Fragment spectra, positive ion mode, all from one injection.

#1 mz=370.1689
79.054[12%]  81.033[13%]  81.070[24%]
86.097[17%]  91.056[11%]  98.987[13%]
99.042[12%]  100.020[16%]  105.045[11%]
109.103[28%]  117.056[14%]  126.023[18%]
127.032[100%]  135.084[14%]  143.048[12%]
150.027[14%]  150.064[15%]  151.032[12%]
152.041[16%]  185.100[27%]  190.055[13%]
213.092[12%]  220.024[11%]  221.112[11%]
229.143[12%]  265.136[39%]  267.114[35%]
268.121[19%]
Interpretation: Small ions: 86.097 C5H12N+, 81.070 C6H9+. Formula: undetermined. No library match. Retention 2.5 min.

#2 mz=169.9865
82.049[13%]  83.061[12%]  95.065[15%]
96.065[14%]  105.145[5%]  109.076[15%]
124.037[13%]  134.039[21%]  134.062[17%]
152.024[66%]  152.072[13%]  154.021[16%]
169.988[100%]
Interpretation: Ion formula probably C4H5NNaO3S+. Another ion of the same compound would help confirm this. Much of the strong signal is not assigned to this ion. Retention 0.3 min.

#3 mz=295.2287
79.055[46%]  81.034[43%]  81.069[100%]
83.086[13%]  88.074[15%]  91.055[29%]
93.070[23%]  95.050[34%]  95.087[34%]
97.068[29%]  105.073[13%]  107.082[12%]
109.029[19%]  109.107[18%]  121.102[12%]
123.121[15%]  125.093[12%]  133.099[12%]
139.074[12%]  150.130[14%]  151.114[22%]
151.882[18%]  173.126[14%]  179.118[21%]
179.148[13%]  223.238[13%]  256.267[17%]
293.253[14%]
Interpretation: Ion formula probably C18H31O3+. Much of the strong signal is not assigned to this ion. Retention 4.1 min.

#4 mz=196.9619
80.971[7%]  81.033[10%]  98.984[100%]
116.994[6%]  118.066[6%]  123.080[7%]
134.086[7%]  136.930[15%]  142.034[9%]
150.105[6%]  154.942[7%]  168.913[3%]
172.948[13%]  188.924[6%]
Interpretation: Reads as inorganic or metal-containing ion. A better scan would help confirm this. Retention 0.8 min.

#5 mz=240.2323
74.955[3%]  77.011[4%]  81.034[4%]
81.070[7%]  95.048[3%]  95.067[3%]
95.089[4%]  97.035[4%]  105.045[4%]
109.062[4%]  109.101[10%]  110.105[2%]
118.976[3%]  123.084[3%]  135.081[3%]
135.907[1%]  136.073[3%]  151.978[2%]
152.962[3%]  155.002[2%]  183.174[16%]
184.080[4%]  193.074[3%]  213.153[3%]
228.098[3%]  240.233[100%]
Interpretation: Ion formula probably C15H30NO+. Retention 3.0 min.

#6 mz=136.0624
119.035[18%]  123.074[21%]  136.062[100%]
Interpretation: Ion formula probably C5H6N5+. A better scan would help confirm this. Retention 5.2 min.

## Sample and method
Sample origin: Mus musculus
Mass spectrometer: maXis
Material: heart tissue
Health: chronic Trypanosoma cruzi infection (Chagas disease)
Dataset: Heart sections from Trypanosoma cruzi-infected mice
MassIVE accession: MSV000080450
